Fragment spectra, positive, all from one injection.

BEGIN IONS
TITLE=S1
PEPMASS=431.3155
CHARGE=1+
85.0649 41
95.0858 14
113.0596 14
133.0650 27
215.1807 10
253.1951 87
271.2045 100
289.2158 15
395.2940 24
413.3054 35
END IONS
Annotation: Ion C27H43O4+, likely [M+H]+ of C27H42O4; structure open. Elutes at 331 s.
Assigned peaks: 413.3054 C27H41O3+; 395.2940 C27H39O2+; 289.2158 C19H29O2+; 253.1951 C19H25+; 133.0650 C9H9O+; 113.0596 C6H9O2+; 95.0858 C7H11+; 85.0649 C5H9O+

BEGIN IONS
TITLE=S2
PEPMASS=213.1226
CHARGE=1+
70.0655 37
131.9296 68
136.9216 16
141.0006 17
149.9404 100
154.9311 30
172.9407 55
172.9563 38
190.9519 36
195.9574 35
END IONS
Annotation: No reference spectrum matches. No formula scored well. By mass alone: 70.0655 C4H8N+. Elutes at 91 s.

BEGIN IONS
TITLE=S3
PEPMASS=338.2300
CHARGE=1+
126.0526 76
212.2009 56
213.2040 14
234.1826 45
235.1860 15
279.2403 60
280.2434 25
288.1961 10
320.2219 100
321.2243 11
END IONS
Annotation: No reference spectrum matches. No formula scored well. Elutes at 253 s.

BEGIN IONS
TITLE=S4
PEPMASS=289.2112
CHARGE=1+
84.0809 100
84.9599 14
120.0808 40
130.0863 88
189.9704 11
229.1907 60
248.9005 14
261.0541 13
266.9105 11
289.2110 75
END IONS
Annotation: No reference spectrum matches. Candidate ion formulas, none certain: C14H29N2O4+, score 0.23. Losses from the precursor: C2H4O2 to 229.1907. By mass alone: 130.0863 C6H12NO2+, 84.0809 C5H10N+. Elutes at 66 s.

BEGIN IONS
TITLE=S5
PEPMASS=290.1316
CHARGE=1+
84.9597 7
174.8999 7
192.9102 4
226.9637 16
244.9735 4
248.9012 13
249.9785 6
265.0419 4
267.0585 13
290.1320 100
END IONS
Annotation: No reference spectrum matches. No formula scored well. Elutes at 112 s.

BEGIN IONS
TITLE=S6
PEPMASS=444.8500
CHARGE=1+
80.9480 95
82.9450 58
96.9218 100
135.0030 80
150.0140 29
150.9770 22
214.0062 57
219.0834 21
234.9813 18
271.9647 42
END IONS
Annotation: Likely inorganic or metal-containing ion. Elutes at 17 s.

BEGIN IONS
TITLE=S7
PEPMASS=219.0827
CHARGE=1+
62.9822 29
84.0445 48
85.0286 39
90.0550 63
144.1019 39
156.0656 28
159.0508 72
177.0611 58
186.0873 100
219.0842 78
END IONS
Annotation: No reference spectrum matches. No formula scored well. Elutes at 20 s.

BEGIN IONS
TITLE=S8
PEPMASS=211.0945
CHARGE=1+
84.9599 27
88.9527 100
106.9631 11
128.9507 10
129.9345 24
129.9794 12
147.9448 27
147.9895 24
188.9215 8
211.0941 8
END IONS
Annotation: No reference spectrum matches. No formula scored well. Elutes at 181 s.

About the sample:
Organism: Mus musculus
Instrument: Q Exactive
Preparation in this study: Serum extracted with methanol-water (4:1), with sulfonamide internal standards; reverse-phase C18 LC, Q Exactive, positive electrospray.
Material: serum
Extract: methanol-water (4:1)
Method: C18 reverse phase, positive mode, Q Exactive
Strain: C57BL/6N
Treatment: sleep deprivation
Title: ONR Primary - plasma
